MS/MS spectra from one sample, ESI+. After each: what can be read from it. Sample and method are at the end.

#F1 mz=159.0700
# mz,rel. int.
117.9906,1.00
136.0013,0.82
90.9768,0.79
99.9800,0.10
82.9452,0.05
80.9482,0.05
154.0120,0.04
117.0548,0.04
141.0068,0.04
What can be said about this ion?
Reads as inorganic or metal-containing ion. This scan alone may not settle the call. Estimated probability 0.78. Retention time: 0.6 min.

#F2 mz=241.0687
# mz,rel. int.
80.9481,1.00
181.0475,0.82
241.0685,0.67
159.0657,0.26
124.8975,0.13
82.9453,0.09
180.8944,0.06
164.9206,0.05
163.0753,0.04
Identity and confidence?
Ion formula C9H14NaO6+; adduct and structure open. Retention time: 0.6 min.

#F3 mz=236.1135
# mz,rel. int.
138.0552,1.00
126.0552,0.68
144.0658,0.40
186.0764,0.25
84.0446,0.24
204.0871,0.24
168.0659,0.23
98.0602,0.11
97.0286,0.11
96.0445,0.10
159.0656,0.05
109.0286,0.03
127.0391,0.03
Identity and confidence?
[M+H]+ of C9H17NO6; probably Methyl 2-acetamido-2-deoxy-glucopyranoside, COC1OC(CO)C(O)C(O)C1NC(C)=O or a near isomer. Estimated probability 0.78. Retention time: 0.6 min.
Peak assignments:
m/z 84.0446 C4H6NO+
m/z 96.0445 C5H6NO+
m/z 97.0286 C5H5O2+
m/z 98.0602 C5H8NO+
m/z 126.0552 C6H8NO2+
m/z 138.0552 C7H8NO2+
m/z 144.0658 C6H10NO3+
m/z 159.0656 C7H11O4+
m/z 168.0659 C8H10NO3+
m/z 186.0764 C8H12NO4+
m/z 204.0871 C8H14NO5+

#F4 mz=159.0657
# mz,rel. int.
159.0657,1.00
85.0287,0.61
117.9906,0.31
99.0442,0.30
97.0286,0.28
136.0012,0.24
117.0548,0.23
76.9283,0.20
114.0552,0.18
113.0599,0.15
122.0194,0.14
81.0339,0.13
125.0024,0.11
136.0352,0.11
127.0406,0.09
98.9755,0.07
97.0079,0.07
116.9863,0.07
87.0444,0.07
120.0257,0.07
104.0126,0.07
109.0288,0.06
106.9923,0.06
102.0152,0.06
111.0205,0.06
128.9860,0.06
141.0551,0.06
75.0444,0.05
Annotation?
C7H11O4+; most likely C7H10O4 as [M+H]+. No structure assigned. Estimated probability 0.86. Retention time: 0.7 min.
Peak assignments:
m/z 75.0444 C3H7O2+
m/z 81.0339 C5H5O+
m/z 85.0287 C4H5O2+
m/z 87.0444 C4H7O2+
m/z 97.0286 C5H5O2+
m/z 99.0442 C5H7O2+
m/z 109.0288 C6H5O2+
m/z 113.0599 C6H9O2+
m/z 117.0548 C5H9O3+
m/z 141.0551 C7H9O3+
m/z 159.0657 C7H11O4+ (precursor)

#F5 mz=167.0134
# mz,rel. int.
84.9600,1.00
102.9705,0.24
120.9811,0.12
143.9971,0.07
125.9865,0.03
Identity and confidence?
Reads as inorganic or metal-containing ion. Estimated probability 0.80. Retention time: 0.7 min.

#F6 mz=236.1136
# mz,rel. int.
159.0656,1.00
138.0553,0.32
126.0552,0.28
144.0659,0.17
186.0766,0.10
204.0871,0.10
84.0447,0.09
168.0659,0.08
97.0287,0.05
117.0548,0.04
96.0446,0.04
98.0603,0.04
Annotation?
C9H18NO6+; most likely C9H17NO6 as [M+H]+. No structure assigned. Estimated probability 0.89. Retention time: 0.7 min.
Peak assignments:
m/z 84.0447 C4H6NO+
m/z 96.0446 C5H6NO+
m/z 97.0287 C5H5O2+
m/z 117.0548 C5H9O3+
m/z 126.0552 C6H8NO2+
m/z 138.0553 C7H8NO2+
m/z 144.0659 C6H10NO3+
m/z 159.0656 C7H11O4+
m/z 168.0659 C8H10NO3+
m/z 186.0766 C8H12NO4+
m/z 204.0871 C8H14NO5+

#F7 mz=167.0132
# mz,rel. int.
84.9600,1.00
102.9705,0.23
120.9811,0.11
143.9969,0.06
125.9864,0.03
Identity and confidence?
Reads as inorganic or metal-containing ion. Estimated probability 0.80. Retention time: 0.8 min.

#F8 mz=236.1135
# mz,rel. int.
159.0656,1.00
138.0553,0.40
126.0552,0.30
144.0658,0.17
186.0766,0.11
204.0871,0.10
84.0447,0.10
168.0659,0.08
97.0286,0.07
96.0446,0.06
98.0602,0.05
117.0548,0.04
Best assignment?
C9H18NO6+; most likely C9H17NO6 as [M+H]+. No structure assigned. Estimated probability 0.89. Retention time: 0.8 min.
Peak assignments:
m/z 84.0447 C4H6NO+
m/z 96.0446 C5H6NO+
m/z 97.0286 C5H5O2+
m/z 98.0602 C5H8NO+
m/z 126.0552 C6H8NO2+
m/z 138.0553 C7H8NO2+
m/z 144.0658 C6H10NO3+
m/z 159.0656 C7H11O4+
m/z 168.0659 C8H10NO3+
m/z 186.0766 C8H12NO4+
m/z 204.0871 C8H14NO5+

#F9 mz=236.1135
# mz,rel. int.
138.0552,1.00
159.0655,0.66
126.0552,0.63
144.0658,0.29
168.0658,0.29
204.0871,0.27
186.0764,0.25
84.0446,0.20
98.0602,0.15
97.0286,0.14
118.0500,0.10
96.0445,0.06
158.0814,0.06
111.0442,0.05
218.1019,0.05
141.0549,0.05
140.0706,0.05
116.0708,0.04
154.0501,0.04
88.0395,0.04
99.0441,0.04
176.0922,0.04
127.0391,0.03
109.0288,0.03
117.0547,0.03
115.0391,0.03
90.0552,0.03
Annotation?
[M+H]+ of C9H17NO6; probably Methyl 2-acetamido-2-deoxy-glucopyranoside, COC1OC(CO)C(O)C(O)C1NC(C)=O or a near isomer. Likely class: Organooxygen compounds. Estimated probability 0.76. Retention time: 0.9 min.
Peak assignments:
m/z 84.0446 C4H6NO+
m/z 96.0445 C5H6NO+
m/z 97.0286 C5H5O2+
m/z 98.0602 C5H8NO+
m/z 111.0442 C6H7O2+
m/z 116.0708 C5H10NO2+
m/z 118.0500 C4H8NO3+
m/z 126.0552 C6H8NO2+
m/z 138.0552 C7H8NO2+
m/z 140.0706 C7H10NO2+
m/z 141.0549 C7H9O3+
m/z 144.0658 C6H10NO3+
m/z 154.0501 C7H8NO3+
m/z 158.0814 C7H12NO3+
m/z 159.0655 C7H11O4+
m/z 168.0658 C8H10NO3+
m/z 186.0764 C8H12NO4+
m/z 204.0871 C8H14NO5+
m/z 218.1019 C9H16NO5+

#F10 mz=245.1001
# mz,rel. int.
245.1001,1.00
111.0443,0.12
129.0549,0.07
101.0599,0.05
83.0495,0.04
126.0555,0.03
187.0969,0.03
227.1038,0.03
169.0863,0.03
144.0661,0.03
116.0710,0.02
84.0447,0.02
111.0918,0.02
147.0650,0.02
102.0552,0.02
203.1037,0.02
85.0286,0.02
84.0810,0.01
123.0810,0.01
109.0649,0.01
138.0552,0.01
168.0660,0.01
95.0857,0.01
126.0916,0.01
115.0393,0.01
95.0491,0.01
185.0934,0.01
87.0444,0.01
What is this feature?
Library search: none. No formula scored well. By mass alone: 168.0660 C8H10NO3+, 138.0552 C7H8NO2+, 126.0916 C7H12NO+, 126.0555 C6H8NO2+, 116.0710 C5H10NO2+, 111.0918 C6H11N2+, 109.0649 C7H9O+, 102.0552 C4H8NO2+, 101.0599 C5H9O2+, 95.0857 C7H11+, 95.0491 C6H7O+, 87.0444 C4H7O2+, 84.0810 C5H10N+, 84.0447 C4H6NO+, 83.0495 C5H7O+. Often a marker: 84.0447 (glutamate or glutamine fragment); isomers are possible. Retention time: 1.0 min.

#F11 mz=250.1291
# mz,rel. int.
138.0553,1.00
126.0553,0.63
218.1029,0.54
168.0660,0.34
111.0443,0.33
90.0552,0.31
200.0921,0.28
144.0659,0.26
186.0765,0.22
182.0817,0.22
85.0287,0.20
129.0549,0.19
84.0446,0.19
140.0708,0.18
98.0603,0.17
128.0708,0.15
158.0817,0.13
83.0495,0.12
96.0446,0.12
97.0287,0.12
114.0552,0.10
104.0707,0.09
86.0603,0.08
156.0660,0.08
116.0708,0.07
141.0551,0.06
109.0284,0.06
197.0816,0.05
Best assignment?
[M+H]+ of C10H19NO6; a weak lead is COC1OC(CO)C(OC)C(O)C1NC(C)=O or something close to it. Estimated probability 0.50. Retention time: 1.0 min.
Peak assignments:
m/z 83.0495 C5H7O+
m/z 84.0446 C4H6NO+
m/z 85.0287 C4H5O2+
m/z 86.0603 C4H8NO+
m/z 90.0552 C3H8NO2+
m/z 96.0446 C5H6NO+
m/z 97.0287 C5H5O2+
m/z 98.0603 C5H8NO+
m/z 104.0707 C4H10NO2+
m/z 109.0284 C6H5O2+
m/z 111.0443 C6H7O2+
m/z 114.0552 C5H8NO2+
m/z 116.0708 C5H10NO2+
m/z 126.0553 C6H8NO2+
m/z 128.0708 C6H10NO2+
m/z 129.0549 C6H9O3+
m/z 138.0553 C7H8NO2+
m/z 140.0708 C7H10NO2+
m/z 141.0551 C7H9O3+
m/z 144.0659 C6H10NO3+
m/z 156.0660 C7H10NO3+
m/z 158.0817 C7H12NO3+
m/z 168.0660 C8H10NO3+
m/z 182.0817 C9H12NO3+
m/z 186.0765 C8H12NO4+
m/z 197.0816 C10H13O4+
m/z 200.0921 C9H14NO4+
m/z 218.1029 C9H16NO5+

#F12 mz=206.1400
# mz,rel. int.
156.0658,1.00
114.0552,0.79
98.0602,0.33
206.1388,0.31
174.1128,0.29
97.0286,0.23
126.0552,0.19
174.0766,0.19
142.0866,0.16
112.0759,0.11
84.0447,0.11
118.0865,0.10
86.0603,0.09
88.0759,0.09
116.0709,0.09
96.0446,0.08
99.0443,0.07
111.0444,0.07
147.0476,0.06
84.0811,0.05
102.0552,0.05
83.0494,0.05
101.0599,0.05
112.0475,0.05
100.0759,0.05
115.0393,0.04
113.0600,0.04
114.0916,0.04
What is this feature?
Ion formula C9H20NO4+; adduct and structure open. Retention time: 1.0 min.

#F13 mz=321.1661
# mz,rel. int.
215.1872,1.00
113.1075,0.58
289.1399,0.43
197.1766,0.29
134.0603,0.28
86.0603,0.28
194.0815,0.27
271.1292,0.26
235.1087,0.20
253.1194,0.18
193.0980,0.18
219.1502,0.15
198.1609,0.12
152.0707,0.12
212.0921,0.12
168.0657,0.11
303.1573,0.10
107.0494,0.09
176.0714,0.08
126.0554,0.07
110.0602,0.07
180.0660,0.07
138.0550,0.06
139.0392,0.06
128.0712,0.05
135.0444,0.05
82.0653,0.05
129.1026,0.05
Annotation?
C13H25N2O7+; most likely C13H24N2O7 as [M+H]+. No structure assigned. This scan alone may not settle the call. Estimated probability 0.85. Retention time: 1.0 min.
Peak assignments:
m/z 82.0653 C5H8N+
m/z 86.0603 C4H8NO+
m/z 107.0494 C7H7O+
m/z 110.0602 C6H8NO+
m/z 113.1075 C6H13N2+
m/z 126.0554 C6H8NO2+
m/z 128.0712 C6H10NO2+
m/z 129.1026 C6H13N2O+
m/z 134.0603 C8H8NO+
m/z 135.0444 C8H7O2+
m/z 138.0550 C7H8NO2+
m/z 139.0392 C7H7O3+
m/z 152.0707 C8H10NO2+
m/z 168.0657 C8H10NO3+
m/z 176.0714 C10H10NO2+
m/z 193.0980 C10H13N2O2+
m/z 194.0815 C10H12NO3+
m/z 212.0921 C10H14NO4+
m/z 235.1087 C12H15N2O3+
m/z 253.1194 C12H17N2O4+
m/z 271.1292 C12H19N2O5+
m/z 289.1399 C12H21N2O6+

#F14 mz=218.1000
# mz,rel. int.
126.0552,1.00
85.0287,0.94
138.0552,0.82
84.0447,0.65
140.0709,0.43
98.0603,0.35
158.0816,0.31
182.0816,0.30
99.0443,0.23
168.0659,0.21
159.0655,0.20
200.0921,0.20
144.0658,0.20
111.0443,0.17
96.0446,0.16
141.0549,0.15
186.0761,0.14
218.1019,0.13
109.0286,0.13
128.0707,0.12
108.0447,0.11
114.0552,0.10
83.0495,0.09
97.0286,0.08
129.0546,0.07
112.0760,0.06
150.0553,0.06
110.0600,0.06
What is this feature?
C9H16NO5+; most likely C9H15NO5 as [M+H]+. No structure assigned. Estimated probability 0.77. Retention time: 1.0 min.
Peak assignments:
m/z 83.0495 C5H7O+
m/z 84.0447 C4H6NO+
m/z 85.0287 C4H5O2+
m/z 96.0446 C5H6NO+
m/z 97.0286 C5H5O2+
m/z 98.0603 C5H8NO+
m/z 99.0443 C5H7O2+
m/z 108.0447 C6H6NO+
m/z 109.0286 C6H5O2+
m/z 110.0600 C6H8NO+
m/z 111.0443 C6H7O2+
m/z 112.0760 C6H10NO+
m/z 114.0552 C5H8NO2+
m/z 126.0552 C6H8NO2+
m/z 128.0707 C6H10NO2+
m/z 129.0546 C6H9O3+
m/z 138.0552 C7H8NO2+
m/z 140.0709 C7H10NO2+
m/z 141.0549 C7H9O3+
m/z 144.0658 C6H10NO3+
m/z 150.0553 C8H8NO2+
m/z 158.0816 C7H12NO3+
m/z 159.0655 C7H11O4+
m/z 168.0659 C8H10NO3+
m/z 182.0816 C9H12NO3+
m/z 186.0761 C8H12NO4+
m/z 200.0921 C9H14NO4+
m/z 218.1019 C9H16NO5+ (precursor)

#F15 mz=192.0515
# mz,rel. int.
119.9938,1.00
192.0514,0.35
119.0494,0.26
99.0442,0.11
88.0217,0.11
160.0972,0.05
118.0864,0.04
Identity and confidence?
C7H14NOS2+; most likely C7H13NOS2 as [M+H]+. No structure assigned. This scan alone may not settle the call. Estimated probability 0.72. Retention time: 1.1 min.
Peak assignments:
m/z 88.0217 C3H6NS+
m/z 119.9938 C3H6NS2+
m/z 192.0514 C7H14NOS2+ (precursor)

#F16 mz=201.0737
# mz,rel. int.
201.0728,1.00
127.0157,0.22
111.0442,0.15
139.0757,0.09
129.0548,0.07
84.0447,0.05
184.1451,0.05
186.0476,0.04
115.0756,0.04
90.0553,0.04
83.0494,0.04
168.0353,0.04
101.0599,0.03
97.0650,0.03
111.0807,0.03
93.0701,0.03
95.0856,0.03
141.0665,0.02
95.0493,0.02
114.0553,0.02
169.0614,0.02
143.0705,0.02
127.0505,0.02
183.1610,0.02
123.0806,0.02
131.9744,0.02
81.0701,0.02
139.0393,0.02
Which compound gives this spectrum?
Ion formula probably C7H14NaO5+. This scan alone may not settle the call. Retention time: 1.1 min.

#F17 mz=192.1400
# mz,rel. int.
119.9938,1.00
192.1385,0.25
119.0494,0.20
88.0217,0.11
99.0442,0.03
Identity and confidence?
Ion formula probably C12H18NO+. Much of the strong signal is not assigned to this ion. Retention time: 1.1 min.

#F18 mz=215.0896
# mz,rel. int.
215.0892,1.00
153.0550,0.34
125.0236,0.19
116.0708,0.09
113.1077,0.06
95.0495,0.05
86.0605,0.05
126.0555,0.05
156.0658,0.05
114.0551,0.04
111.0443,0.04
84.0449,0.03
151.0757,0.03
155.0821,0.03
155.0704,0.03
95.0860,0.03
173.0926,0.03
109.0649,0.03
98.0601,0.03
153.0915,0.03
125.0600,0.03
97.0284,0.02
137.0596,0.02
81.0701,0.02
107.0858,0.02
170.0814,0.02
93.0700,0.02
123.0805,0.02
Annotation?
Ion formula probably C8H16NaO5+. Retention time: 1.1 min.

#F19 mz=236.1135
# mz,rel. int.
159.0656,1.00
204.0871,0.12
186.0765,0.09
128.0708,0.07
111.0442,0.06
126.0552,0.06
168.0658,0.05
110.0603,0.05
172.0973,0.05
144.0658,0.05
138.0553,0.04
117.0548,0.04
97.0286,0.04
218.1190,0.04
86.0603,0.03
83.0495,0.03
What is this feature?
C9H18NO6+; most likely C9H17NO6 as [M+H]+. No structure assigned. Estimated probability 0.78. Retention time: 1.1 min.
Peak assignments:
m/z 97.0286 C5H5O2+
m/z 110.0603 C6H8NO+
m/z 111.0442 C6H7O2+
m/z 117.0548 C5H9O3+
m/z 126.0552 C6H8NO2+
m/z 128.0708 C6H10NO2+
m/z 138.0553 C7H8NO2+
m/z 144.0658 C6H10NO3+
m/z 159.0656 C7H11O4+
m/z 168.0658 C8H10NO3+
m/z 172.0973 C8H14NO3+
m/z 186.0765 C8H12NO4+
m/z 204.0871 C8H14NO5+

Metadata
Source given for the study: environmental samples
Instrument: Q Exactive
Extract: solid-phase extraction (PPL)
Material: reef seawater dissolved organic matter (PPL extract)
Setting: coral reef, Moorea
Dataset: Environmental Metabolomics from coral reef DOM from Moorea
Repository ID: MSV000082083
